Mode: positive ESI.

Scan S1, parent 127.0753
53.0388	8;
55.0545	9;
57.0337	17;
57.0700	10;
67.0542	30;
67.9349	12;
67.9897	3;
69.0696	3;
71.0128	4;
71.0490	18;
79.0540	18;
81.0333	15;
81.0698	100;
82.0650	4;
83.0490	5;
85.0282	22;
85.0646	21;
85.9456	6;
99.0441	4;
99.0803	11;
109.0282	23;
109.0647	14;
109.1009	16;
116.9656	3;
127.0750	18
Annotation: Ion C7H11O2+, likely [M+H]+ of C7H10O2; structure open. tR 194 s.
Fragment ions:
53.0388 C4H5+ (C3H6O2 lost)
55.0545 C4H7+ (C3H4O2 lost)
57.0337 C3H5O+ (C4H6O lost)
57.0700 C4H9+ (C3H2O2 lost)
67.0542 C5H7+ (C2H4O2 lost)
71.0128 C3H3O2+ (C4H8 lost)
71.0490 C4H7O+ (C3H4O lost)
79.0540 C6H7+ (CH4O2 lost)
81.0333 C5H5O+ (C2H6O lost)
81.0698 C6H9+ (CH2O2 lost)
83.0490 C5H7O+ (C2H4O lost)
85.0282 C4H5O2+ (C3H6 lost)
85.0646 C5H9O+ (C2H2O lost)
99.0803 C6H11O+ (CO lost)
109.0647 C7H9O+ (H2O lost)
127.0750 precursor

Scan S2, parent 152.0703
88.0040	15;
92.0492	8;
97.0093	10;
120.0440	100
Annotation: Likely Methyl anthranilate, COC(=O)c1ccccc1N (C8H9NO2, [M+H]+). tR 316 s.
Fragment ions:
92.0492 C6H6N+ (C2H4O2 lost)
120.0440 C7H6NO+ (CH4O lost)
Structure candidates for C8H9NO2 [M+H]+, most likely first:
Methyl anthranilate, COC(=O)c1ccccc1N, p=73%
not listed, p=27%

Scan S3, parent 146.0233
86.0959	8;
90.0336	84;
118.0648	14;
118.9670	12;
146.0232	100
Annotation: Ion C8H4NO2+, likely [M+H]+ of C8H3NO2; structure open. tR 373 s.
Fragment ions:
90.0336 C6H4N+ (C2O2 lost)
146.0232 precursor

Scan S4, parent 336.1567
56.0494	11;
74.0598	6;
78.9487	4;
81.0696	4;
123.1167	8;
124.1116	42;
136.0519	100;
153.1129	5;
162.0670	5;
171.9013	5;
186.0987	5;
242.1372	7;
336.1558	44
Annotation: Tentative composition C15H27ClNO5+. tR 394 s.
Fragment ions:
56.0494 C3H6N+
74.0598 C3H8NO+
81.0696 C6H9+
123.1167 C9H15+
124.1116 C8H14N+
136.0519 C5H11ClNO+
162.0670 C7H13ClNO+
242.1372 C12H20NO4+ (C3H7ClO lost)
336.1558 precursor
Structure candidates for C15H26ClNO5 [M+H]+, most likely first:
CC1(C)CC(OC(=O)CCC(=O)O)CC(C)(C)N1OCCCl (in silico), p=15%
not listed, p=85%

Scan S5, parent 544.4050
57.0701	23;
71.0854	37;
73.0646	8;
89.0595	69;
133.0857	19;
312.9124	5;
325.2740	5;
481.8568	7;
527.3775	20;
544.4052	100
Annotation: [M+NH4]+ of C26H54O10; best candidate, uncertain: CCCCCCCCOCCOCCOCCOCCOCCOCCOCCOCCOCCO. Class: Organooxygen compounds. tR 415 s.
Fragment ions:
57.0701 C4H9+
71.0854 C5H11+
73.0646 C4H9O+
89.0595 C4H9O2+
133.0857 C6H13O3+
527.3775 C26H55O10+ (NH3 lost)
544.4052 precursor
Structure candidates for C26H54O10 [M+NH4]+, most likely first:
CCCCCCCCOCCOCCOCCOCCOCCOCCOCCOCCOCCO, p=55%
CCCCC(CC)COCCOCCOCCOCCOCCOCCOCCOCCOCCO, p=7%
not listed, p=38%

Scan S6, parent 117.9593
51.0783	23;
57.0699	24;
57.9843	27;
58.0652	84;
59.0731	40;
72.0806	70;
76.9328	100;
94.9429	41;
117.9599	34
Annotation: Unassigned. tR 418 s.

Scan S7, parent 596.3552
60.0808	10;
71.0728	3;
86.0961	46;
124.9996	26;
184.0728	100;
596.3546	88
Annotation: Probably PC 20:1;O2, C28H54NO10P, as [M+H]+. tR 458 s.
Fragment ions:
60.0808 C3H10N+
86.0961 C5H12N+
124.9996 C2H6O4P+
184.0728 C5H15NO4P+
596.3546 precursor

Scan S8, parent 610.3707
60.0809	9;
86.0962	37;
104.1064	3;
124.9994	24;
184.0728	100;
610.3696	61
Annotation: A weak lead: PC 21:1;O2, C29H56NO10P, [M+H]+. tR 459 s.
Fragment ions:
60.0809 C3H10N+
86.0962 C5H12N+
124.9994 C2H6O4P+
184.0728 C5H15NO4P+
610.3696 precursor

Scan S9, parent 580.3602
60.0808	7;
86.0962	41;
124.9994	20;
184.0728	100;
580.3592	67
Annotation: Ion C28H55NO9P+, likely [M+H]+ of C28H54NO9P; structure open. Class: Glycerophospholipids. tR 467 s.
Fragment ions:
60.0808 C3H10N+
86.0962 C5H12N+
124.9994 C2H6O4P+
184.0728 C5H15NO4P+
580.3592 precursor

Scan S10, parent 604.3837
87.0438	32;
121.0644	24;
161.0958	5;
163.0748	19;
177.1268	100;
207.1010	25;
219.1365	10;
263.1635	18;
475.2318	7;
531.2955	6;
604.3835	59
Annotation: Likely Cc1cc(CCC(=O)OCCOCCOCCOC(=O)CCc2cc(C)c(O)c(C(C)(C)C)c2)cc(C(C)(C)C)c1O (C34H50O8, [M+NH4]+). tR 472 s.
Fragment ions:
87.0438 C4H7O2+
121.0644 C8H9O+
161.0958 C11H13O+
163.0748 C10H11O2+
177.1268 C12H17O+
207.1010 C12H15O3+
219.1365 C14H19O2+
263.1635 C16H23O3+
475.2318 C26H35O8+
531.2955 C30H43O8+ (C4H11N lost)
604.3835 precursor
Structure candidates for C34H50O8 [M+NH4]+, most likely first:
Cc1cc(CCC(=O)OCCOCCOCCOC(=O)CCc2cc(C)c(O)c(C(C)(C)C)c2)cc(C(C)(C)C)c1O, p=83%
not listed, p=17%

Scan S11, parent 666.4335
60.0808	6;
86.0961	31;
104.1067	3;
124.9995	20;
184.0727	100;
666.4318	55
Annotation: A weak lead: PC 25:1;O2, C33H64NO10P, [M+H]+. tR 478 s.
Fragment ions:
60.0808 C3H10N+
86.0961 C5H12N+
124.9995 C2H6O4P+
184.0727 C5H15NO4P+
666.4318 precursor

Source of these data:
Mass spectrometer: Q Exactive
This injection: run type: blank
Dataset: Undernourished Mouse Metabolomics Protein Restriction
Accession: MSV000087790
